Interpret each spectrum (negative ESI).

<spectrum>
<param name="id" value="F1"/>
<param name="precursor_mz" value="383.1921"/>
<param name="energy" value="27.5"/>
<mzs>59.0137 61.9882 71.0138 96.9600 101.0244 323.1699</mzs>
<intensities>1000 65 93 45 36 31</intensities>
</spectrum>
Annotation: C16H31O10-; most likely C14H28O8 as [M+CH3COO]-. No structure assigned. Class: Fatty Acyls.
Peak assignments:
59.0137 C2H3O2-
71.0138 C3H3O2-

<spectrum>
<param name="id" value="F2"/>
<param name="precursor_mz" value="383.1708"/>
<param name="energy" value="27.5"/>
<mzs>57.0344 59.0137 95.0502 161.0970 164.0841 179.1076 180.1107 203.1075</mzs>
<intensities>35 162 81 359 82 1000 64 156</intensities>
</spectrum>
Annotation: C19H27O8-; most likely C19H28O8 as [M-H]-. No structure assigned.
Peak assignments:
59.0137 C2H3O2-
95.0502 C6H7O-
161.0970 C11H13O-
179.1076 C11H15O2-
203.1075 C13H15O2-

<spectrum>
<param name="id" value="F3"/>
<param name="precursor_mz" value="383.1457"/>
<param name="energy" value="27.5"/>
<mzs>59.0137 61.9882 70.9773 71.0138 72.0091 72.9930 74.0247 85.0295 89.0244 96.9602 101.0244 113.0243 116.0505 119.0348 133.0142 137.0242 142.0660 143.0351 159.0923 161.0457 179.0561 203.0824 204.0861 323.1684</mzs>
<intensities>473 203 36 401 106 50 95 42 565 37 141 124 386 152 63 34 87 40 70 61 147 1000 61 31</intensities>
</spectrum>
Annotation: Neutral losses: C6H12O6 to 203.0824. Small ions: 116.0505 C8H6N-, 113.0243 C5H5O3-, 101.0244 C4H5O3-, 89.0244 C3H5O3-, 74.0247 C2H4NO2-, 72.0091 C2H2NO2-, 71.0138 C3H3O2-, 59.0137 C2H3O2-. Possible markers: 89.0244 (lactate).

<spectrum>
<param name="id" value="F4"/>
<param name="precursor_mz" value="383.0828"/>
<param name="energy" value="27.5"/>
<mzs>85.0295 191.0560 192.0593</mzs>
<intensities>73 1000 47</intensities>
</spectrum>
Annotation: Tentative composition C13H19O13-.
Peak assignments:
85.0295 C4H5O2-
191.0560 C7H11O6-

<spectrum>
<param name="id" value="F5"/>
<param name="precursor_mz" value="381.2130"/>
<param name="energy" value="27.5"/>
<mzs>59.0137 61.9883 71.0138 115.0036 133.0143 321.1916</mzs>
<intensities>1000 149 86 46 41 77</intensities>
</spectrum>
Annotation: Tentative composition C17H33O9-.
Peak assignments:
59.0137 C2H3O2-
71.0138 C3H3O2-
115.0036 C4H3O4-
133.0143 C4H5O5-

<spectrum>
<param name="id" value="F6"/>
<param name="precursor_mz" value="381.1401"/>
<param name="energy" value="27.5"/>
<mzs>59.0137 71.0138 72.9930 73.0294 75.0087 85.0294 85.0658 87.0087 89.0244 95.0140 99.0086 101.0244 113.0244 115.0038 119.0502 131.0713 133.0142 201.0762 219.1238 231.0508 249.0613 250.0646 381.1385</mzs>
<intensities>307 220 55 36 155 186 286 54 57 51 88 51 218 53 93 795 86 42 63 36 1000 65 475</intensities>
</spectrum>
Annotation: The ion is C15H25O11-.
Peak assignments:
59.0137 C2H3O2-
71.0138 C3H3O2-
72.9930 C2HO3-
75.0087 C2H3O3-
85.0294 C4H5O2-
85.0658 C5H9O-
87.0087 C3H3O3-
89.0244 C3H5O3-
95.0140 C5H3O2-
99.0086 C4H3O3-
101.0244 C4H5O3-
113.0244 C5H5O3-
115.0038 C4H3O4-
119.0502 C8H7O-
131.0713 C6H11O3-
133.0142 C4H5O5-
219.1238 C10H19O5-
381.1385 C15H25O11- (precursor)

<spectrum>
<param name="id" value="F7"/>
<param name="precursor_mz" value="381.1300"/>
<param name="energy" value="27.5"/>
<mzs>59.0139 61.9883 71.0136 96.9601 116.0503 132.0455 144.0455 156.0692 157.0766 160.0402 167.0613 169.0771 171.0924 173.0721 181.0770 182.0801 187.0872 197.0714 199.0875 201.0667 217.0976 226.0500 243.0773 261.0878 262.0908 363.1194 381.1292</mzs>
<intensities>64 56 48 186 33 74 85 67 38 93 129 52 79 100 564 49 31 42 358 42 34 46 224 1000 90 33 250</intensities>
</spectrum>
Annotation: C17H21N2O8-; most likely C17H22N2O8 as [M-H]-. No structure assigned.
Structure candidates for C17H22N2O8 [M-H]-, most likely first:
NC(Cc1c(C2(O)OC(CO)C(O)C(O)C2O)[nH]c2ccccc12)C(=O)O 16%
something else 84%
Peak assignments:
59.0139 C2H3O2-
71.0136 C3H3O2-
132.0455 C8H6NO-
144.0455 C9H6NO-
160.0402 C9H6NO2-
167.0613 C11H7N2-
169.0771 C11H9N2-
171.0924 C11H11N2-
173.0721 C10H9N2O-
181.0770 C12H9N2-
199.0875 C12H11N2O-
201.0667 C11H9N2O2-
243.0773 C13H11N2O3-
381.1292 C17H21N2O8- (precursor)

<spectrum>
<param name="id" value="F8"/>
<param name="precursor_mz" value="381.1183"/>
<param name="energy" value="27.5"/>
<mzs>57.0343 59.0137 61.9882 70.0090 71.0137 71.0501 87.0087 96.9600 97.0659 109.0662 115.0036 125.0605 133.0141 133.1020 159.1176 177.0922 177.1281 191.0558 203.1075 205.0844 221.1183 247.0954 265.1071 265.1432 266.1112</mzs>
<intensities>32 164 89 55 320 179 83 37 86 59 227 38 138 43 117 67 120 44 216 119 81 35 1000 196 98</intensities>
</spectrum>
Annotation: Small ions: 115.0036 C4H3O4-, 109.0662 C7H9O-, 97.0659 C6H9O-, 87.0087 C3H3O3-, 71.0501 C4H7O-, 71.0137 C3H3O2-, 59.0137 C2H3O2-. Formula candidates: C12H22N4O8P- (73% of fragment height).

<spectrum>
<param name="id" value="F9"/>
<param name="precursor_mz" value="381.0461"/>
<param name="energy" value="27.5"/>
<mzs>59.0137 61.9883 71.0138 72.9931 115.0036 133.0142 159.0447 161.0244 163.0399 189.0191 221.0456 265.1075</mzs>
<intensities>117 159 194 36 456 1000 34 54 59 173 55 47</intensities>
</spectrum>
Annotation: Small ions: 115.0036 C4H3O4-, 71.0138 C3H3O2-, 59.0137 C2H3O2-. Formula candidates: C10H14N4O10P- (84% of fragment height).

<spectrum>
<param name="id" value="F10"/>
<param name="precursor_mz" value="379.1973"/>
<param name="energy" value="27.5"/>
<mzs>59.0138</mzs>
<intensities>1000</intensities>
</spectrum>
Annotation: Tentative composition C17H31O9-.
Peak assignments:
59.0138 C2H3O2-

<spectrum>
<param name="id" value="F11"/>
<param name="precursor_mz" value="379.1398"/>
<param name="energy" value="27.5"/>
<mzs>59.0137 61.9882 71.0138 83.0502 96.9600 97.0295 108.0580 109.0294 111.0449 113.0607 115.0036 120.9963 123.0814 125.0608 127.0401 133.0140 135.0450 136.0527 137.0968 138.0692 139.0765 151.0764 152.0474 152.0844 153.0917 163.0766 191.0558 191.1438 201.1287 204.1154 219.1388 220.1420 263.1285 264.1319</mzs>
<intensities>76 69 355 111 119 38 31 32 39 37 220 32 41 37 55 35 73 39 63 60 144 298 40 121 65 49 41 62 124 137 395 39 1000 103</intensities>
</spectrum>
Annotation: The ion is C19H23O8-. Class: Prenol lipids.
Peak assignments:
59.0137 C2H3O2-
71.0138 C3H3O2-
83.0502 C5H7O-
115.0036 C4H3O4-
123.0814 C8H11O-
127.0401 C6H7O3-
135.0450 C8H7O2-
137.0968 C9H13O-
139.0765 C8H11O2-
151.0764 C9H11O2-
152.0844 C9H12O2-•
153.0917 C9H13O2-
163.0766 C10H11O2-
191.0558 C7H11O6-
191.1438 C13H19O-
201.1287 C14H17O-
204.1154 C13H16O2-•
219.1388 C14H19O2-

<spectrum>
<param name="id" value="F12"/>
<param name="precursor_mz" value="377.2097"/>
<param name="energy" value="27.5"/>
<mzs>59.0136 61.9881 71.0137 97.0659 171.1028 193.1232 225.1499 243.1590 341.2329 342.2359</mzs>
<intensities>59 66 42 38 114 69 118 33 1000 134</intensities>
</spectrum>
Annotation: Neutral losses: HCl to 341.2329. Small ions: 171.1028 C9H15O3-, 59.0136 C2H3O2-.

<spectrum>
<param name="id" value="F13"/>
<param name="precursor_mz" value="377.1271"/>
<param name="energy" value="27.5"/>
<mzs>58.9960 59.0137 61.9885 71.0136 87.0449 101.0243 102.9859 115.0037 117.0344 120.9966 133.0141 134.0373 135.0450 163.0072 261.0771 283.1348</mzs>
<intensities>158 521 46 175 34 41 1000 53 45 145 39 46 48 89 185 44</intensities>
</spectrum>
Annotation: Formula candidates: C16H25O8S- (93% of fragment height). Top candidate: [M-H]- of C16H26O8S. If C16H25O8S-: main product ions: 261.0771 C14H13O5-, 163.0072 C5H7O4S-, 135.0450 C8H7O2-, 120.9966 C3H5O3S-, 117.0344 C8H5O-, 115.0037 C4H3O4-, 102.9859 C3H3O2S-, 101.0243 C4H5O3-, 71.0136 C3H3O2-, 59.0137 C2H3O2-, 58.9960 C2H3S-.

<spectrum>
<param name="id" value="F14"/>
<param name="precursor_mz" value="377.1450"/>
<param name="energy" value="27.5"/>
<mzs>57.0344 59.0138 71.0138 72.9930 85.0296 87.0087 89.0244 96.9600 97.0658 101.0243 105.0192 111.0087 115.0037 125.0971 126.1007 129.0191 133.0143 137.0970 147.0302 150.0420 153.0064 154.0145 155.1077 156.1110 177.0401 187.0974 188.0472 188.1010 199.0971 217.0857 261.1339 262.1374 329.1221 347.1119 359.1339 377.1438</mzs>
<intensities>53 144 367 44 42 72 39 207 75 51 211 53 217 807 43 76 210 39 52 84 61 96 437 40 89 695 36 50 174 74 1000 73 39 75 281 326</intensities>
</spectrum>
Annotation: The ion is C16H25O10-.
Peak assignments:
57.0344 C3H5O-
59.0138 C2H3O2-
71.0138 C3H3O2-
72.9930 C2HO3-
85.0296 C4H5O2-
87.0087 C3H3O3-
97.0658 C6H9O-
101.0243 C4H5O3-
105.0192 C3H5O4-
111.0087 C5H3O3-
115.0037 C4H3O4-
125.0971 C8H13O-
129.0191 C5H5O4-
133.0143 C4H5O5-
147.0302 C5H7O5-
155.1077 C9H15O2-
177.0401 C6H9O6-
187.0974 C9H15O4-
377.1438 C16H25O10- (precursor)

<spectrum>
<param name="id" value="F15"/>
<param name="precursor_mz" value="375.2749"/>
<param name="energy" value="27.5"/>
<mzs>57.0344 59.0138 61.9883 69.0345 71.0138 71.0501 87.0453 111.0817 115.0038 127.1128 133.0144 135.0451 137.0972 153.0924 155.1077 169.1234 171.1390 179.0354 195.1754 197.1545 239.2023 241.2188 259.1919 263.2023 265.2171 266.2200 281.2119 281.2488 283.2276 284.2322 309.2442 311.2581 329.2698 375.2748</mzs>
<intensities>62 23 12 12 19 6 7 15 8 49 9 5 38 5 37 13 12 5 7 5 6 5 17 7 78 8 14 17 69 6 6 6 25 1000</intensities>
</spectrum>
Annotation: Tentative composition C20H39O6-.
Peak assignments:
57.0344 C3H5O-
59.0138 C2H3O2-
69.0345 C4H5O-
71.0138 C3H3O2-
71.0501 C4H7O-
87.0453 C4H7O2-
111.0817 C7H11O-
115.0038 C4H3O4-
127.1128 C8H15O-
133.0144 C4H5O5-
135.0451 C8H7O2-
137.0972 C9H13O-
153.0924 C9H13O2-
155.1077 C9H15O2-
169.1234 C10H17O2-
171.1390 C10H19O2-
195.1754 C13H23O-
197.1545 C12H21O2-
239.2023 C15H27O2-
241.2188 C15H29O2-
259.1919 C14H27O4-
263.2023 C17H27O2-
265.2171 C17H29O2-
281.2488 C18H33O2- (C2H6O4 lost)
309.2442 C19H33O3- (CH6O3 lost)
329.2698 C19H37O4- (CH2O2 lost)
375.2748 C20H39O6- (precursor)

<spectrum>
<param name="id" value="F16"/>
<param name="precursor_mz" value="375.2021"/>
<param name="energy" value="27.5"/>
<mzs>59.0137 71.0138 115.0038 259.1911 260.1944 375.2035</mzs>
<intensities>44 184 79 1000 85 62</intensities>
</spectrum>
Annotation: Tentative composition C18H31O8-.

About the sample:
Organism listed for the study: Solanum nigrum
MS platform: Q Exactive
Title: Reference metabolome of Solanum nigrum, several tissues, redundant spectra removed
